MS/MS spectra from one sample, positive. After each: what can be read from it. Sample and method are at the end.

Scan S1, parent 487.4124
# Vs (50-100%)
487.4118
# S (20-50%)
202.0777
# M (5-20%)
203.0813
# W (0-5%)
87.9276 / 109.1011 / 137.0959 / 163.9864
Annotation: The ion is C30H56NaO3+. Another ion of the same compound would help confirm this. It comes off at 12.1 min.

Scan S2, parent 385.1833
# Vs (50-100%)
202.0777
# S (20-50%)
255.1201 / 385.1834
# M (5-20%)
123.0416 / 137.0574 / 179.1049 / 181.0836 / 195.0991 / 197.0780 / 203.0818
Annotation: Ion formula probably C17H30NaO8+. It comes off at 12.2 min.

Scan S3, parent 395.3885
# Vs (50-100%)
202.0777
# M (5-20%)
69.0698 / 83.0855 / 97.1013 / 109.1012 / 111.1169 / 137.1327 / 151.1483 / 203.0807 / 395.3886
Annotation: The ion is C26H51O2+. This scan alone may not settle the call. It comes off at 12.1 min.

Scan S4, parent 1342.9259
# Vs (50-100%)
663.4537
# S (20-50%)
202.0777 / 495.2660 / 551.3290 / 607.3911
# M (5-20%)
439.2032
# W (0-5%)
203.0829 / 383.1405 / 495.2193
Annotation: The ion is C84H130NO8P2+. Another ion of the same compound would help confirm this. Some main peaks are unassigned, so the spectrum may be mixed. It comes off at 12.1 min.

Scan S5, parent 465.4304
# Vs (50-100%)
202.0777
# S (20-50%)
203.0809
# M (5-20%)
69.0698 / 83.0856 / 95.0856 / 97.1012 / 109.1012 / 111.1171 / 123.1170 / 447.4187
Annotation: Ion C30H57O3+, likely [M+H]+ of C30H56O3; structure open. It comes off at 12.1 min.

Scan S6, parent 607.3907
# Vs (50-100%)
439.2030 [C26H32O4P+ (loss of C12H24)] / 495.2657 [C30H40O4P+ (loss of C8H16)] / 551.3281 [C34H48O4P+ (loss of C4H8)]
# S (20-50%)
383.1405 [C22H24O4P+] / 607.3908 [C38H56O4P+ precursor]
# M (5-20%)
327.0780 [C18H16O4P+]
# W (0-5%)
202.0777
Annotation: Ion C38H56O4P+, likely [M+H]+ of C38H55O4P; structure open. Estimated probability 0.87. It comes off at 12.1 min.
Ranked candidates for C38H55O4P [M+H]+: 0.16 CC(C)(C)c1ccc(OP(=O)(Oc2ccc(C(C)(C)C)cc2C(C)(C)C)Oc2ccc(C(C)(C)C)cc2C(C)(C)C)cc1 (in silico); 0.04 (2-tert-butylphenyl) bis(2,4-ditert-butylphenyl) phosphate, CC(C)(C)c1ccc(OP(=O)(Oc2ccccc2C(C)(C)C)Oc2ccc(C(C)(C)C)cc2C(C)(C)C)c(C(C)(C)C)c1; 0.80 something else

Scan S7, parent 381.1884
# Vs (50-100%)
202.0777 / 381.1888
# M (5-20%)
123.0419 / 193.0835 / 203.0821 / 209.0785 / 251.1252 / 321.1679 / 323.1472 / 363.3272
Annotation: Ion C18H30NaO7+, likely [M+Na]+ of C18H30O7; structure open. It comes off at 12.2 min.

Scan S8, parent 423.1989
# Vs (50-100%)
202.0777
# S (20-50%)
203.0813 / 423.1989 [C20H32NaO8+ precursor]
# M (5-20%)
123.0416 [C5H8NaO2+] / 193.0840 [C9H14NaO3+]
# W (0-5%)
109.1012 / 349.1629 [C17H26NaO6+ (loss of C3H6O2)] / 363.1789 / 405.2256 / 405.3716
Annotation: Ion C20H32NaO8+, likely [M+Na]+ of C20H32O8; structure open. Estimated probability 0.71. It comes off at 12.0 min.

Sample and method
Mass spectrometer: Orbitrap Exploris 480
Method: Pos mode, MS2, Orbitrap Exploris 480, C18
Run type: blank
Data set: DOM Interlab Ring Trial LCMS - Lab 26
